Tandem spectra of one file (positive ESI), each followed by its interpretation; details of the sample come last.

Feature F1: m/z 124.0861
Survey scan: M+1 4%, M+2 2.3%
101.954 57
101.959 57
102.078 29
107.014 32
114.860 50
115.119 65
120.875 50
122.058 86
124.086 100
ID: Ion formula probably C6H10N3+. A better scan would help confirm this. Much of the strong signal is not assigned to this ion. Elutes at 630 s. Collision energy 15.

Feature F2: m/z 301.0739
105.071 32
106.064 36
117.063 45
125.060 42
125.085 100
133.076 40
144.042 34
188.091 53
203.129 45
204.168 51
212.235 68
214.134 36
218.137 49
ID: The ion is C18H15NaOP+. This ion alone may not settle the call. Much of the strong signal is not assigned to this ion. The spectrum may be mixed. Elutes at 690 s. Collision energy 15.

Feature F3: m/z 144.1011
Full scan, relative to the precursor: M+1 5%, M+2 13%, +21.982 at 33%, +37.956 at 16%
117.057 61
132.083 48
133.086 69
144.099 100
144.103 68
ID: Ion formula probably C7H14NO2+. Much of the strong signal is not assigned to this ion. Elutes at 700 s. Collision energy 15.

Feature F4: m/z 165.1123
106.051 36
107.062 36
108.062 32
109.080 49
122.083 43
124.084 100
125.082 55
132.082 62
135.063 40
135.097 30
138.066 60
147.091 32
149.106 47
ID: Ion formula probably C8H13N4+. A better scan would help confirm this. Much of the strong signal is not assigned to this ion. The spectrum may be mixed. Elutes at 705 s. Collision energy 15.

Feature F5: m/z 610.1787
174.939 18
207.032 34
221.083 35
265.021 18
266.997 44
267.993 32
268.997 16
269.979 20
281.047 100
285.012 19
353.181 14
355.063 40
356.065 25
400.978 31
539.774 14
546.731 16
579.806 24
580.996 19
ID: Likely siloxane background ion. A better scan would help confirm this. The spectrum may be mixed. Elutes at 708 s. Collision energy 15.

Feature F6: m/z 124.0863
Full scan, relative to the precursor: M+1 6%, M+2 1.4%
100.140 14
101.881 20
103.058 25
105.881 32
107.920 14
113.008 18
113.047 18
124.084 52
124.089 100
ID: The ion is C6H10N3+. A better scan would help confirm this. Elutes at 711 s. Collision energy 15.

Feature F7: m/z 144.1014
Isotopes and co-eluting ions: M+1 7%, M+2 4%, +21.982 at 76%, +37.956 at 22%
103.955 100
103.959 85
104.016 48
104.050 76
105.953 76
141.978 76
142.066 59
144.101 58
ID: Ion formula probably C7H14NO2+. Much of the strong signal is not assigned to this ion. Elutes at 716 s. Collision energy 15.

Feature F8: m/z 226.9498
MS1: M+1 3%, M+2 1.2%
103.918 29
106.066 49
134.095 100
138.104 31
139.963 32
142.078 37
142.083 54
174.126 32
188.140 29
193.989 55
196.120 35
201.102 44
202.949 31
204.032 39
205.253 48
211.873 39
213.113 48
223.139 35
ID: No confident formula. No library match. Elutes at 719 s. Collision energy 15.

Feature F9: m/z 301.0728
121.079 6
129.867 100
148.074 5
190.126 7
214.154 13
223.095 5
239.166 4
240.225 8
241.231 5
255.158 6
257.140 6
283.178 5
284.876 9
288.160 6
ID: Ion formula probably C18H15NaOP+. This ion alone may not settle the call. Much of the strong signal is not assigned to this ion. The spectrum may be mixed. Elutes at 733 s. Collision energy 15.

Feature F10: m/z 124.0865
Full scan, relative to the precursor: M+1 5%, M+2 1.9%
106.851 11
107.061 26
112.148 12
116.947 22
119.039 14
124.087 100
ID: Ion formula probably C6H10N3+. A better scan would help confirm this. Elutes at 742 s. Collision energy 15.

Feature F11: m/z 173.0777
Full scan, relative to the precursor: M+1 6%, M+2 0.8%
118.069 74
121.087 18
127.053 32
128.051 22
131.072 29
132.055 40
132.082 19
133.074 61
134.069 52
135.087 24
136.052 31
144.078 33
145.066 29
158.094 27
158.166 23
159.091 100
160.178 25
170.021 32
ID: No confident formula. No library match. Elutes at 744 s. Collision energy 15.

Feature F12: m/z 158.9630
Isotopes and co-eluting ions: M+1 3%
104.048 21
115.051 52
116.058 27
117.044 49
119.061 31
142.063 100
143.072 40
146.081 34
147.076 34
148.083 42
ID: No confident formula. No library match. Elutes at 751 s. Collision energy 15.

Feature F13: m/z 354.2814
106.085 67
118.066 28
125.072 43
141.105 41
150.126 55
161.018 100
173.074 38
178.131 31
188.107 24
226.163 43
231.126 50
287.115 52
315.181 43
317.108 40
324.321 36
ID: Small ions: 125.072 C6H9N2O+, 118.066 C8H8N+, 106.085 C4H12NO2+. No confident formula. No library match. Elutes at 760 s. Collision energy 15.

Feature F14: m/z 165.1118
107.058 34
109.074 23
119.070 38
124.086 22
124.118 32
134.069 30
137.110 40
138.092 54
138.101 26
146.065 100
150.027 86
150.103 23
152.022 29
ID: Ion formula probably C8H13N4+. A better scan would help confirm this. Much of the strong signal is not assigned to this ion. The spectrum may be mixed. Elutes at 764 s. Collision energy 15.

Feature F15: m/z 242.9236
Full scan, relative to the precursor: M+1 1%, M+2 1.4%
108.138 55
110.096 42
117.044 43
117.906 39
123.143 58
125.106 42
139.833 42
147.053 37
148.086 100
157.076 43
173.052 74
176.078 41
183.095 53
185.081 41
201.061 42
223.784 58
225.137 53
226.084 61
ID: No confident formula. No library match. Elutes at 783 s. Collision energy 15.

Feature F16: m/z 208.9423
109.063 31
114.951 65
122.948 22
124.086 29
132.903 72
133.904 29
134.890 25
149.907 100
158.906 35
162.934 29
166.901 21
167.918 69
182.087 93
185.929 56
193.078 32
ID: Likely inorganic or metal-containing ion. A better scan would help confirm this. The spectrum may be mixed. Elutes at 821 s. Collision energy 15.

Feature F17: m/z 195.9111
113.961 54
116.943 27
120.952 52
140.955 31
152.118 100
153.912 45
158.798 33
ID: Likely inorganic or metal-containing ion. A better scan would help confirm this. Elutes at 832 s. Collision energy 15.

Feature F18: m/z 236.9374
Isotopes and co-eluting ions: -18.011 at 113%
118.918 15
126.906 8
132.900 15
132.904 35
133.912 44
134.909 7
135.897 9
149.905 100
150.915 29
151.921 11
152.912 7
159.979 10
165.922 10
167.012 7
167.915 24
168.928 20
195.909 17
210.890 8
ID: Likely inorganic or metal-containing ion. A better scan would help confirm this. Elutes at 840 s. Collision energy 15.

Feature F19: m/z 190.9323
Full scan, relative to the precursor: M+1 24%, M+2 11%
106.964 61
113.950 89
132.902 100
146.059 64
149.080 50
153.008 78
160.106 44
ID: Likely inorganic or metal-containing ion. A better scan would help confirm this. Elutes at 849 s. Collision energy 15.

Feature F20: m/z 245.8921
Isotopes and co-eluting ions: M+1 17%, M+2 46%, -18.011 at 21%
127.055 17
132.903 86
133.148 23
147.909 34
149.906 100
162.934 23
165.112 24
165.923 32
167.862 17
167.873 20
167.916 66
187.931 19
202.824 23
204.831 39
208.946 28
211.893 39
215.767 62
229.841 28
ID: Likely inorganic or metal-containing ion. A better scan would help confirm this. Elutes at 851 s. Collision energy 15.

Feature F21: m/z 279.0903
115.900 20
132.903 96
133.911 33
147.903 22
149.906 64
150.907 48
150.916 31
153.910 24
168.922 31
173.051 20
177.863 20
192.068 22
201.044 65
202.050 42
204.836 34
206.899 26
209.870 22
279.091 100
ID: Neutral losses: C6H6 to 201.044. No confident formula. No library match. The spectrum may be mixed. Elutes at 856 s. Collision energy 15.

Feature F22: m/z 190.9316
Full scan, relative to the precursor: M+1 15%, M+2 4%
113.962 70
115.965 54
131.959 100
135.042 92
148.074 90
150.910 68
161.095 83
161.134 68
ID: Likely inorganic or metal-containing ion. A better scan would help confirm this. Elutes at 868 s. Collision energy 15.

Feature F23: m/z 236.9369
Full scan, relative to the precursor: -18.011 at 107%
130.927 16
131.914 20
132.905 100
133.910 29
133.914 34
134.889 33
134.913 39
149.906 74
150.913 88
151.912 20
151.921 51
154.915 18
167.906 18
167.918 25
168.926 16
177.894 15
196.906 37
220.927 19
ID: Likely inorganic or metal-containing ion. A better scan would help confirm this. Elutes at 876 s. Collision energy 15.

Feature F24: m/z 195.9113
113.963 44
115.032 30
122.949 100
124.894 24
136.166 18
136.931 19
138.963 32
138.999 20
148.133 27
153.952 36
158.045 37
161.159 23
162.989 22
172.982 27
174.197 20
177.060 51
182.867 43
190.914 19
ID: No confident formula. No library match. Elutes at 885 s. Collision energy 15.

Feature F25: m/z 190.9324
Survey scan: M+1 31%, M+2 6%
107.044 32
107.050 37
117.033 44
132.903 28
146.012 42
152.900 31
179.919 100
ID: Likely inorganic or metal-containing ion. A better scan would help confirm this. Elutes at 886 s. Collision energy 15.

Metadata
Mass spectrometer: Waters SYNAPT G2-S
